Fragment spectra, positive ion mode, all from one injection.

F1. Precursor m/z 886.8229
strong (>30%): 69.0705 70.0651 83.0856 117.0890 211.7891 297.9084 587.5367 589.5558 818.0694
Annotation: Tentative composition C57H108NO5+.

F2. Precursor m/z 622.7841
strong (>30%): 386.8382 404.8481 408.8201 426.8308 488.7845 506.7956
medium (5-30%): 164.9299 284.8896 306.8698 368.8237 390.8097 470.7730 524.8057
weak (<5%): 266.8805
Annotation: Reads as inorganic or metal-containing ion.

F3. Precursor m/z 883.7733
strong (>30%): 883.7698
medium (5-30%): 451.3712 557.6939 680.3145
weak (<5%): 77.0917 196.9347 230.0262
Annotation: Tentative composition C55H104NaO6+. This scan alone may not settle the call.

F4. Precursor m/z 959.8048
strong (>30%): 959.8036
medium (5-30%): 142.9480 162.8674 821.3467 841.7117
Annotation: Ion formula C61H108NaO6+; adduct and structure open. Another ion of the same compound would help confirm this.

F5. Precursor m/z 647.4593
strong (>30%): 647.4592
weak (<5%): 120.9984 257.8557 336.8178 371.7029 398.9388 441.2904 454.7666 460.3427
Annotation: [M+H]+ of C42H63O3P; best candidate, uncertain: Irgafos 168, CC(C)(C)c1ccc(OP(Oc2ccc(C(C)(C)C)cc2C(C)(C)C)Oc2ccc(C(C)(C)C)cc2C(C)(C)C)c(C(C)(C)C)c1.

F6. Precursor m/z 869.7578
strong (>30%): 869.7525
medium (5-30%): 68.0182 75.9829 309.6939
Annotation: Ion formula C54H102NaO6+; adduct and structure open. Another ion of the same compound would help confirm this.

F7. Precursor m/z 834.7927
strong (>30%): 71.0855 [C5H11+] 85.1014 [C6H13+] 537.5279 563.5383 [C37H71O3+]
medium (5-30%): 58.9471 95.0860 [C7H11+] 188.9631 334.3445 536.6827 642.9799 717.3592
Annotation: Tentative composition C53H104NO5+.
Possible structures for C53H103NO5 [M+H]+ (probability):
  CCCCCCCCCCCCCCCCCCC=CC(O)C(CO)NC(=O)CCCCCCCCCCCCCOC(=O)CCCCCCCCCCCCCCC, p=0.10
  CCCCCCCCCCCCCCCCCCC=CC(O)C(CO)NC(=O)CCCCCCCCCCCCCCCOC(=O)CCCCCCCCCCCCC, p=0.05
  CCCCCCCCCCCCCCCCCCC=CC(O)C(CO)NC(=O)CCCCCCCCCCCCCCOC(=O)CCCCCCCCCCCCCC, p=0.05
  CCCCCCCCCCCCCCCCCCC=CC(O)C(CO)NC(=O)CCCCCCCCCCCCOC(=O)CCCCCCCCCCCCCCCC, p=0.05
  none of these, p=0.75

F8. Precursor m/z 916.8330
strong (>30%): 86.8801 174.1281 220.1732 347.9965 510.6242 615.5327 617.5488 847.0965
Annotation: Ion formula C58H110NO6+; adduct and structure open.

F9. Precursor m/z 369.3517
strong (>30%): 369.3516 [C27H45+ (precursor)]
medium (5-30%): 81.0700 [C6H9+] 95.0855 [C7H11+] 121.1013 [C9H13+] 128.1433 135.1168 [C10H15+] 147.1169 [C11H15+] 161.1325 [C12H17+] 175.1488 [C13H19+] 196.1698 203.1799 [C15H23+] 213.1964 229.1958 [C17H25+] 259.2424 [C19H31+]
Annotation: Tentatively Cholesterol, CC(C)CCCC(C)C1CCC2C3CC=C4CC(O)CCC4(C)C3CCC12C or a related isomer (C27H46O, [M+H-H2O]+). Class: Steroids and steroid derivatives.
Possible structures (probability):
  Cholesterol, CC(C)CCCC(C)C1CCC2C3CC=C4CC(O)CCC4(C)C3CCC12C as [M+H-H2O]+, p=0.24
  5-beta-cholestan-3-beta,6-beta-diol, CC(C)CCCC(C)C1CCC2C3CC(O)C4CC(O)CCC4(C)C3CCC12C as [M+H-2H2O]+, p=0.07
  5alpha-Hydroxycholesterol, CC(C)CCCC(C)C1CCC2C3CCC4(O)CC(O)CCC4(C)C3CCC12C as [M+H-2H2O]+, p=0.05
  CCCCCCC(C)C1CCC2C3CC=C4CC(O)CCC4(C)C3CCC12C as [M+H-H2O]+, p=0.04
  5beta-cholestane-3alpha,7alpha-diol, CC(C)CCCC(C)C1CCC2C3C(O)CC4CC(O)CCC4(C)C3CCC12C as [M+H-2H2O]+, p=0.04
  none of these, p=0.56

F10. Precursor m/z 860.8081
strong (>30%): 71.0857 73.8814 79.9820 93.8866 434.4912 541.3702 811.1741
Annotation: Tentative composition C55H106NO5+.

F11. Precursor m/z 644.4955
strong (>30%): 89.0598 [C4H9O2+] 133.0863 [C6H13O3+] 177.1128 [C8H17O4+] 459.2787 [C20H43O11+]
medium (5-30%): 79.1009 136.0109 196.9974 358.9429
Annotation: C32H70NO11+; most likely C32H66O11 as [M+NH4]+. No structure assigned.
Possible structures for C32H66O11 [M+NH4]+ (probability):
  CCCCCCCCCCCCOCCOCCOCCOCCOCCOCCOCCOCCOCCOCCO, p=0.37
  CC(C)CC(C)CC(CC(C)C)OCCOCCOCCOCCOCCOCCOCCOCCOCCOCCO, p=0.06
  CCCCCCCCCCC(C)OCCOCCOCCOCCOCCOCCOCCOCCOCCOCCO (in silico), p=0.04
  none of these, p=0.53

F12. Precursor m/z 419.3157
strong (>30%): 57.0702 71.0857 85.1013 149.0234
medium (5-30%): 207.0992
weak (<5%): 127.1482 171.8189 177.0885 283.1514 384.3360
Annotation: Ranked ion formulas (unconfirmed): C26H43O4+, score 0.82. Top candidate: [M+H]+ of C26H42O4. Assuming C26H43O4+: fragments: 149.0234 C8H5O3+, 85.1013 C6H13+, 71.0857 C5H11+, 57.0702 C4H9+. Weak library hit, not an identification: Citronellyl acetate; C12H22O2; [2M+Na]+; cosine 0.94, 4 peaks.

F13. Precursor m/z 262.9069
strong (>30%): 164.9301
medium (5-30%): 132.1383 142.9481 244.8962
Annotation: Reads as inorganic or metal-containing ion.

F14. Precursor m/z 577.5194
strong (>30%): 577.5206 [C37H69O4+ (precursor)]
medium (5-30%): 57.0702 [C4H9+] 69.0700 [C5H9+] 71.0858 [C5H11+] 72.0179 81.0698 [C6H9+] 83.0857 [C6H11+] 85.1010 [C6H13+] 95.0855 [C7H11+] 109.1014 [C8H13+] 184.1969 225.0553 489.1884
Annotation: C37H69O4+; most likely C37H70O5 as [M+H-H2O]+. No structure assigned. Class: Glycerolipids.

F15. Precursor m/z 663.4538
strong (>30%): 495.2670 [C30H40O4P+] 551.3289 [C34H48O4P+] 607.3927 [C38H56O4P+ (C4H8 lost)]
medium (5-30%): 439.2053 [C26H32O4P+] 663.4485 [C42H64O4P+ (precursor)]
weak (<5%): 59.0494 [C3H7O+] 140.8852 226.8153 332.6876 629.7620
Annotation: Likely Tris(2,4-di-tert-butylphenyl)phosphate, CC(C)(C)c1ccc(OP(=O)(Oc2ccc(C(C)(C)C)cc2C(C)(C)C)Oc2ccc(C(C)(C)C)cc2C(C)(C)C)c(C(C)(C)C)c1 (C42H63O4P, [M+H]+). Class: Organic phosphoric acids and derivatives.
Possible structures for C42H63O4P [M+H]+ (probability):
  Tris(2,4-di-tert-butylphenyl)phosphate, CC(C)(C)c1ccc(OP(=O)(Oc2ccc(C(C)(C)C)cc2C(C)(C)C)Oc2ccc(C(C)(C)C)cc2C(C)(C)C)c(C(C)(C)C)c1, p=0.80
  tris(3,5-ditert-butylphenyl) phosphate, CC(C)(C)c1cc(OP(=O)(Oc2cc(C(C)(C)C)cc(C(C)(C)C)c2)Oc2cc(C(C)(C)C)cc(C(C)(C)C)c2)cc(C(C)(C)C)c1, p=0.04
  none of these, p=0.16

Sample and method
Organism: Homo sapiens
Acquired on: Thermo Q Exactive Orbitrap
Preparation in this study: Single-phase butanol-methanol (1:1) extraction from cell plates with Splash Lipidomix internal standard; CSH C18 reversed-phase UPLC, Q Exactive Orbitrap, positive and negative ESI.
Run details: extract: butanol-methanol (1:1); material: LNCaP AI cells; strain: LNCaP AI; method: positive polarity, reversed-phase C18; chromatography: Reversed phase; Acquity CSH C18 (100 x 2.1mm, 1.7um)
Dataset: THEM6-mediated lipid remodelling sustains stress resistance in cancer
